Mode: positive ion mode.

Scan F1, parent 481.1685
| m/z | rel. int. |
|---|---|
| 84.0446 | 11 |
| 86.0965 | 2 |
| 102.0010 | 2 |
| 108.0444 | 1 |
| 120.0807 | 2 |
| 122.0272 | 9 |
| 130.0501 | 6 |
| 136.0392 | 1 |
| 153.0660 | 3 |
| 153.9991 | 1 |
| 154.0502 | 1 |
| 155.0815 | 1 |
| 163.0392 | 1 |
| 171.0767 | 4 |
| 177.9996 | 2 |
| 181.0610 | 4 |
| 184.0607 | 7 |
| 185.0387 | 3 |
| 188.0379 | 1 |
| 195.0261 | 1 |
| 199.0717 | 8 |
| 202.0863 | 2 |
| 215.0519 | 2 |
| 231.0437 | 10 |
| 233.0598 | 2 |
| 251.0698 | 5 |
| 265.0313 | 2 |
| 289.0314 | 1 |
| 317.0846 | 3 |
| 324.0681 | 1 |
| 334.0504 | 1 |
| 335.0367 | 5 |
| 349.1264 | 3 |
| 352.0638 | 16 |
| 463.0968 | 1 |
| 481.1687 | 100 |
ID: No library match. Formula: undetermined. Losses from the precursor: C5H8O4 to 349.1264. Fragments with one fitting formula: 171.0767 C7H11N2O3+, 153.0660 C7H9N2O2+, 130.0501 C5H8NO3+, 86.0965 C5H12N+, 84.0446 C4H6NO+. Possible markers: 84.0446 (glutamate or glutamine fragment). Elutes at 526 s.

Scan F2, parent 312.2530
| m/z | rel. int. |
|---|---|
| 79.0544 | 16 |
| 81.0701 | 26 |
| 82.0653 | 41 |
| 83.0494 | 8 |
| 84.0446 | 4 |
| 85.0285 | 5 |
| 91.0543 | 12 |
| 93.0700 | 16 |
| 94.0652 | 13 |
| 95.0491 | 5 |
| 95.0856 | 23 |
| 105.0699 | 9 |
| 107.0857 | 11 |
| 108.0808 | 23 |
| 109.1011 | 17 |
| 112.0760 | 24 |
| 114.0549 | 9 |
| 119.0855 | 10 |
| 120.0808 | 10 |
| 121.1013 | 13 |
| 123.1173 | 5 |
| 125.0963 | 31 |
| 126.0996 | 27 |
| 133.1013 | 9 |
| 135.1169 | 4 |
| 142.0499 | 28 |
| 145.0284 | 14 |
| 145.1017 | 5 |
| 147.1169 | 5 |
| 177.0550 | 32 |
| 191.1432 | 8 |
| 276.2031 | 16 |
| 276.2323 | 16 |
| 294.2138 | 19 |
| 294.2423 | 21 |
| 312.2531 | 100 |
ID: Ion formula probably C18H34NO3+. This scan alone may not settle the call. Elutes at 550 s.

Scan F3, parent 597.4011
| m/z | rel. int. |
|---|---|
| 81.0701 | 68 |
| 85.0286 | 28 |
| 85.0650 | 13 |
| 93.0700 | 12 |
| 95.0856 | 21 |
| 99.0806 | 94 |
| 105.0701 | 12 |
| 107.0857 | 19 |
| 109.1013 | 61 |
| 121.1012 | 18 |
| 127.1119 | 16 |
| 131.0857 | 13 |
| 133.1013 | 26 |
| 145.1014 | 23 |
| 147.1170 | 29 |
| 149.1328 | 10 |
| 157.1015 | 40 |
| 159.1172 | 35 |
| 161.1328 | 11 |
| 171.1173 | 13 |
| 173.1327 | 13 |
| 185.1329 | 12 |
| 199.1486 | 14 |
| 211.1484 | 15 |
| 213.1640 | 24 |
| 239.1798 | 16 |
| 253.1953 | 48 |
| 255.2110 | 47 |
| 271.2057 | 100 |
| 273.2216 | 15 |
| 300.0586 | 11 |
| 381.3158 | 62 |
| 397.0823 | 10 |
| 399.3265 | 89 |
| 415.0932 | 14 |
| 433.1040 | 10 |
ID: Peaks explained: 399.3265 C27H43O2+, 271.2057 C19H27O+, 99.0806 C6H11O+. Likely formula C33H56O9 ([M+H]+, ion C33H57O9+). Likely class: Steroids and steroid derivatives. Elutes at 526 s.

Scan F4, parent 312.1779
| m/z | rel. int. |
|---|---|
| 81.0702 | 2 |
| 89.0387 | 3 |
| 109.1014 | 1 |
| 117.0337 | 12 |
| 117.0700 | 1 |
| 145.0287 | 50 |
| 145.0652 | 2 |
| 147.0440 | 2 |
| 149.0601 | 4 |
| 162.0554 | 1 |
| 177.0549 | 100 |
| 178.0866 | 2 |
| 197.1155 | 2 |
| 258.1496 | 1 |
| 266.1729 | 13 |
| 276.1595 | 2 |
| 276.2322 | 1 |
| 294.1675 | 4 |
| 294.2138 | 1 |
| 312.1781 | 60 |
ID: Ion formula C14H27NNaO5+; adduct and structure open. This ion alone may not settle the call. Elutes at 536 s.

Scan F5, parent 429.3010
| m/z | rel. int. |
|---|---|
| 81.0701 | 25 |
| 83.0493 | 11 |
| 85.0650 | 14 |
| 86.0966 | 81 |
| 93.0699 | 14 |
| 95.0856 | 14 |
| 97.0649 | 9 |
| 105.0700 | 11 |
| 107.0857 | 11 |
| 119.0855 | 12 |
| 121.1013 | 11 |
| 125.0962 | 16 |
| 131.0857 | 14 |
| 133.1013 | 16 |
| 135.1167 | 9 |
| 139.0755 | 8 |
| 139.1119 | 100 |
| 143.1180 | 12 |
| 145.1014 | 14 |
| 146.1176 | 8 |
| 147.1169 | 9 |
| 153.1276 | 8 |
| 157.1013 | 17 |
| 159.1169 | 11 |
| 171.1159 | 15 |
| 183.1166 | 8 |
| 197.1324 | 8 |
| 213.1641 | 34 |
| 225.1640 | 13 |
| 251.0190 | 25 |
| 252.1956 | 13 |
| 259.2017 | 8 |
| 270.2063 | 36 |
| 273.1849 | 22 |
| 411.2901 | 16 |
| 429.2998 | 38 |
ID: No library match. Formula candidates: C20H41N6O2S+ (score 0.65, explains 91%). Top candidate: [M+H]+ of C20H40N6O2S. If C20H41N6O2S+: peaks explained: 213.1641 C16H21+, 139.1119 C9H15O+, 86.0966 C5H12N+. Losses from the precursor: H2O to 411.2901. Elutes at 523 s.

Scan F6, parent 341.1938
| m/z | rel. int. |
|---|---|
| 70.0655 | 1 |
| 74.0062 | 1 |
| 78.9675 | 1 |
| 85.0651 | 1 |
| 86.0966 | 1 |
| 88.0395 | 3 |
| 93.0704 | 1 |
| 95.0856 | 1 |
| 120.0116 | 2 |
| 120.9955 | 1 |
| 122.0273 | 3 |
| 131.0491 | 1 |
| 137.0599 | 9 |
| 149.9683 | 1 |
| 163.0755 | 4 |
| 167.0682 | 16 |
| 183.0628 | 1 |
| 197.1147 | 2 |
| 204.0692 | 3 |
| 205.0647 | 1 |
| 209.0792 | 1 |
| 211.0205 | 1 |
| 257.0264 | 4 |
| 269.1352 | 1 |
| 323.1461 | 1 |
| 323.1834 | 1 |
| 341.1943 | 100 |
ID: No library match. Formula: undetermined. Fragments with one fitting formula: 88.0395 C3H6NO2+, 86.0966 C5H12N+. Elutes at 535 s.

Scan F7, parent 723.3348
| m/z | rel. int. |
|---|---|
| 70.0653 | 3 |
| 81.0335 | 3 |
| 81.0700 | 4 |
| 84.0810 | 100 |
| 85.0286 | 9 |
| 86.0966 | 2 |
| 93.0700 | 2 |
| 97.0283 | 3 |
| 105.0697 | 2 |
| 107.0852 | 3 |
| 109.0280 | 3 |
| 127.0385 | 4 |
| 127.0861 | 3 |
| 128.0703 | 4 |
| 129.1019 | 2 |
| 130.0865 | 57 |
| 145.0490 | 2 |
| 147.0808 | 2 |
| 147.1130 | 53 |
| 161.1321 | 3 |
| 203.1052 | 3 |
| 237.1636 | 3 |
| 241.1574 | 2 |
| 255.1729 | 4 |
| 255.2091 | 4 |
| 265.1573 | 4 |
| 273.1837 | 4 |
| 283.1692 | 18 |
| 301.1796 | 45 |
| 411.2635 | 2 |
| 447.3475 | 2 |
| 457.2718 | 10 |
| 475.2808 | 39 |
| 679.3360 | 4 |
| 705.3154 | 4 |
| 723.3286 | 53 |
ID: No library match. Formula: undetermined. Fragments with one fitting formula: 147.1130 C6H15N2O2+, 130.0865 C6H12NO2+, 85.0286 C4H5O2+, 84.0810 C5H10N+. Possible markers: 84.0810 (lysine or pipecolate immonium). Elutes at 542 s.

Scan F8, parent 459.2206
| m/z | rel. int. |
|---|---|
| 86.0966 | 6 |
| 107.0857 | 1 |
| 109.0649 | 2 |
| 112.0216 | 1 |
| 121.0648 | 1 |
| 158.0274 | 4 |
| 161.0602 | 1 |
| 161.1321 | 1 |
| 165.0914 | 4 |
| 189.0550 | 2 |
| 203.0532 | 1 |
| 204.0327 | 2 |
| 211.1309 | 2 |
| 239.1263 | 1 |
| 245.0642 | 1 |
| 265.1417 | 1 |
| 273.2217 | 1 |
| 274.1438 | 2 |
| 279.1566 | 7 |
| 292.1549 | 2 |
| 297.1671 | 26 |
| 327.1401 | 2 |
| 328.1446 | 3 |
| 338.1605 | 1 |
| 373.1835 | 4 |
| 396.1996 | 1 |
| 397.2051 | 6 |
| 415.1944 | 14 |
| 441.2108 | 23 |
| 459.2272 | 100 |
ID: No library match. Formula: undetermined. Losses from the precursor: H2O to 441.2108, C6H10O5 to 297.1671, C6H12O6 to 279.1566. Fragments with one fitting formula: 109.0649 C7H9O+, 86.0966 C5H12N+. Possible markers: 86.0966 (leucine or isoleucine immonium). Elutes at 533 s.

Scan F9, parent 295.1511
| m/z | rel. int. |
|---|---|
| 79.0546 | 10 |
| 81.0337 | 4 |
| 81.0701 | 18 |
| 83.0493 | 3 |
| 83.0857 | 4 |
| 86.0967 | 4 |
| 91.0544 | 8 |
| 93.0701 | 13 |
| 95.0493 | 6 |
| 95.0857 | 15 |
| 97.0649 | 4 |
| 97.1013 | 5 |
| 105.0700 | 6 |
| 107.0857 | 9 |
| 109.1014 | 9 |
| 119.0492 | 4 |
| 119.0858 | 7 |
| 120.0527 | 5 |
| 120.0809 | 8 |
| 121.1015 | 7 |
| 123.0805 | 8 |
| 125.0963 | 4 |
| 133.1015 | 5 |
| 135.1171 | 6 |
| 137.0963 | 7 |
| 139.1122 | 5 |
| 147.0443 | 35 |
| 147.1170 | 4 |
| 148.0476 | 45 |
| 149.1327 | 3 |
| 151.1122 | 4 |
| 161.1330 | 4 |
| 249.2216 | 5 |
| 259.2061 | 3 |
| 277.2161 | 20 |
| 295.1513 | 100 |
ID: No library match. Formula: undetermined. Fragments with one fitting formula: 109.1014 C8H13+, 95.0857 C7H11+, 93.0701 C7H9+, 81.0701 C6H9+, 79.0546 C6H7+. Elutes at 535 s.

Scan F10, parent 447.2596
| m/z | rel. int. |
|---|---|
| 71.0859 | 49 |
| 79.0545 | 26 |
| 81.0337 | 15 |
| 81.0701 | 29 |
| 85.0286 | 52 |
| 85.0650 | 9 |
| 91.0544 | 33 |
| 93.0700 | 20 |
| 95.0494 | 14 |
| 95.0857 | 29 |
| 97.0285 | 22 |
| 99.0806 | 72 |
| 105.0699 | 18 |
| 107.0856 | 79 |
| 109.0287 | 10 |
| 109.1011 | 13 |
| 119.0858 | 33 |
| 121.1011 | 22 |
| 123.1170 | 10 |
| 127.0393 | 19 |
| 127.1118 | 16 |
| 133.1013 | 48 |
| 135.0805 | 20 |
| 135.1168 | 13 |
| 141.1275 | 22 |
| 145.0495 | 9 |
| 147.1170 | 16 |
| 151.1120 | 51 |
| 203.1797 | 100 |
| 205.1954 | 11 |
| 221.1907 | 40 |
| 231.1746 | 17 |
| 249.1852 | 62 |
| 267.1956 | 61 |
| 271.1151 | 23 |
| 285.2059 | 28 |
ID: Fragments: 203.1797 C15H23+, 107.0856 C8H11+. Ion formula probably C22H39O9+. Elutes at 551 s.

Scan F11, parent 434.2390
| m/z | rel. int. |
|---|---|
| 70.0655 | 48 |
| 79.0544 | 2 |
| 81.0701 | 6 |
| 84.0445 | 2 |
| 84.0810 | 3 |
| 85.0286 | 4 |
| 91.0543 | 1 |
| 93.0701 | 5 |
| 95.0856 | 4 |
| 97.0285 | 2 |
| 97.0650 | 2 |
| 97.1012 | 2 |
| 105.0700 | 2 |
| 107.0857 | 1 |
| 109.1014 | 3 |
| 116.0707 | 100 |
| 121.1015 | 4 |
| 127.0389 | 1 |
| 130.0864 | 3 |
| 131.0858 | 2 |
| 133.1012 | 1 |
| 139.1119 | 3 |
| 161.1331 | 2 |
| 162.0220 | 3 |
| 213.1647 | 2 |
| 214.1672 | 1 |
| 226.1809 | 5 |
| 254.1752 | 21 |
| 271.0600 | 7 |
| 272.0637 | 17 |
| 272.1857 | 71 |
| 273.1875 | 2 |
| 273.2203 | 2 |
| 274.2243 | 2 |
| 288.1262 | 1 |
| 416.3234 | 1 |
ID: Fragments: 272.1857 C14H26NO4+, 116.0707 C5H10NO2+, 70.0655 C4H8N+. Likely formula C20H35NO9 ([M+H]+, ion C20H36NO9+). Elutes at 527 s.

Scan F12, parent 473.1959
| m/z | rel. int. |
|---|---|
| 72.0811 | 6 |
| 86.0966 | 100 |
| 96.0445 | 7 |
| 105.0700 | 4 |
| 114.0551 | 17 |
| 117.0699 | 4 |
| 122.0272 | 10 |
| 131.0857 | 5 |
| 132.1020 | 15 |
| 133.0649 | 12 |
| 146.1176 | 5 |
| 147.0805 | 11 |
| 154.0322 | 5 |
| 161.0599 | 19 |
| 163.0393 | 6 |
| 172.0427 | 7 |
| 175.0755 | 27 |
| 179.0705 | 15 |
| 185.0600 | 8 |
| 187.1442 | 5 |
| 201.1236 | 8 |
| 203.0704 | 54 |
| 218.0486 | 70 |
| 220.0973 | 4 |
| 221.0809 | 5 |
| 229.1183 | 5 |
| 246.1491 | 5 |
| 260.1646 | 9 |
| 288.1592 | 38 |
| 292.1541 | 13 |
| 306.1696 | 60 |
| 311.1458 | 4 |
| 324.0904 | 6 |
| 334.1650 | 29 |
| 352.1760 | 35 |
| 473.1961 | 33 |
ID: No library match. Formula candidates: C21H33N2O8S+ (score 0.51, explains 100%). Fragments with one fitting formula: 132.1020 C6H14NO2+, 114.0551 C5H8NO2+, 96.0445 C5H6NO+, 86.0966 C5H12N+, 72.0811 C4H10N+. Possible markers: 86.0966 (leucine or isoleucine immonium). Elutes at 524 s.

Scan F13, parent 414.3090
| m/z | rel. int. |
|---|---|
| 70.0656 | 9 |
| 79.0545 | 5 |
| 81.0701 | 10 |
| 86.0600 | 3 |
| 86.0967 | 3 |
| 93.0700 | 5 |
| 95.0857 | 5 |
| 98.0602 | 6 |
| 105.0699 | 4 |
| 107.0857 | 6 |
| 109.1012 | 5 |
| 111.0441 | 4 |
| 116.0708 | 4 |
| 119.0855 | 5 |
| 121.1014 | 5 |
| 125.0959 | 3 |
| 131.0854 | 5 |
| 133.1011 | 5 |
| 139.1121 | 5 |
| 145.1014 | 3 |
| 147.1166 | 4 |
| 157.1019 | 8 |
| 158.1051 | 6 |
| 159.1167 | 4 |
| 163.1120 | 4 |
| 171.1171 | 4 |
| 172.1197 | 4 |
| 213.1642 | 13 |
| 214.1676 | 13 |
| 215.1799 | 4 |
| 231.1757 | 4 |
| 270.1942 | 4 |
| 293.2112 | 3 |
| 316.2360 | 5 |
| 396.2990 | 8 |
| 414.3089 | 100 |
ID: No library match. Formula candidates: C20H40N5O4+ (score 0.48, explains 100%). Losses from the precursor: H2O to 396.2990. Fragments with one fitting formula: 157.1019 C12H13+, 107.0857 C8H11+, 98.0602 C5H8NO+, 81.0701 C6H9+, 70.0656 C4H8N+. Possible markers: 70.0656 (proline immonium). Elutes at 529 s.

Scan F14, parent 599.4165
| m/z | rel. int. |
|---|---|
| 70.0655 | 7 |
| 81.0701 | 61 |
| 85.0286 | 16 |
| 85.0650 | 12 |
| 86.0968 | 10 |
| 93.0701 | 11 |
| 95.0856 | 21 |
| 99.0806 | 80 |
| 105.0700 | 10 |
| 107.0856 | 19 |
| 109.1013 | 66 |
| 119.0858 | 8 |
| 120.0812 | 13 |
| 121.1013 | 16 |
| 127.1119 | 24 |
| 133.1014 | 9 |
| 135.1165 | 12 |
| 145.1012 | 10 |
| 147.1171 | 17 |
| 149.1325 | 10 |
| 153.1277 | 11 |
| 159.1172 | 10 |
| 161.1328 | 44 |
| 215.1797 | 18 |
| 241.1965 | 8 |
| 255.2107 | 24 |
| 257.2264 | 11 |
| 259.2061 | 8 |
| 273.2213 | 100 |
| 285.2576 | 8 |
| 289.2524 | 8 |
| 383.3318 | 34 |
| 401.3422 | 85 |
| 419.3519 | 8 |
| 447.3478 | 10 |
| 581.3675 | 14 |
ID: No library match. Formula candidates: C33H59O9+ (score 0.72, explains 88%). Top candidate: [M+H]+ of C33H58O9. If C33H59O9+: assigned ions: 401.3422 C27H45O2+, 273.2213 C19H29O+, 161.1328 C12H17+, 109.1013 C8H13+, 99.0806 C6H11O+, 81.0701 C6H9+. Elutes at 529 s.

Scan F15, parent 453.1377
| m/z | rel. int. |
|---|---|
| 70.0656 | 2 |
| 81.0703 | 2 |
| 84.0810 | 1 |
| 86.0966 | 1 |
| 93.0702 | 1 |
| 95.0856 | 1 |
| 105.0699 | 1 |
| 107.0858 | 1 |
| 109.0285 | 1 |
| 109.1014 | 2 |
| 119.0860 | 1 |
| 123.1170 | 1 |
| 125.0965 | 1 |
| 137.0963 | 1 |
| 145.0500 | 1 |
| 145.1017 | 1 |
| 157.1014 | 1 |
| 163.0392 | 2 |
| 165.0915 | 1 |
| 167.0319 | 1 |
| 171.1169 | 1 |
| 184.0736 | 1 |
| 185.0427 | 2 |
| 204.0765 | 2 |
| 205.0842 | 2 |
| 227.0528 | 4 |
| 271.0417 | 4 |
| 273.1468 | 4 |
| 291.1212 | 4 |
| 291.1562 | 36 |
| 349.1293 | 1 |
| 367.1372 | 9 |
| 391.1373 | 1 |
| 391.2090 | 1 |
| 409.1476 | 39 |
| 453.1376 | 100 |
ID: Fragments: 409.1476 C18H26NaO9+, 367.1372 C16H24NaO8+, 291.1562 C15H24NaO4+. Likely formula C19H26O11 ([M+Na]+, ion C19H26NaO11+). Elutes at 526 s.

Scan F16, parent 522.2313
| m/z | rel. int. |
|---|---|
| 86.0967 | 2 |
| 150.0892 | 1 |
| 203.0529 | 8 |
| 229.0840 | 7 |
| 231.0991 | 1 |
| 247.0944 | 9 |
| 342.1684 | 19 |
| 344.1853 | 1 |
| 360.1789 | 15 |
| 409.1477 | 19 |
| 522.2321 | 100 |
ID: Peaks explained: 409.1477 C18H26NaO9+, 360.1789 C18H27NNaO5+, 342.1684 C18H25NNaO4+, 247.0944 C12H16NaO4+, 229.0840 C12H14NaO3+, 203.0529 C6H12NaO6+. Likely formula C24H37NO10 ([M+Na]+, ion C24H37NNaO10+). Elutes at 532 s.

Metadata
Study organism: Solanum lycopersicum
Instrument: Q Exactive
Preparation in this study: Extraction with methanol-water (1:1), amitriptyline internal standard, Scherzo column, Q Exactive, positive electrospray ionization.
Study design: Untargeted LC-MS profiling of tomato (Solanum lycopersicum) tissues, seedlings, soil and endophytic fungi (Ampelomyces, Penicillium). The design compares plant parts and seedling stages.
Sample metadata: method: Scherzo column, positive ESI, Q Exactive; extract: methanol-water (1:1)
Dataset: Tomato Endophyte Positive Mode
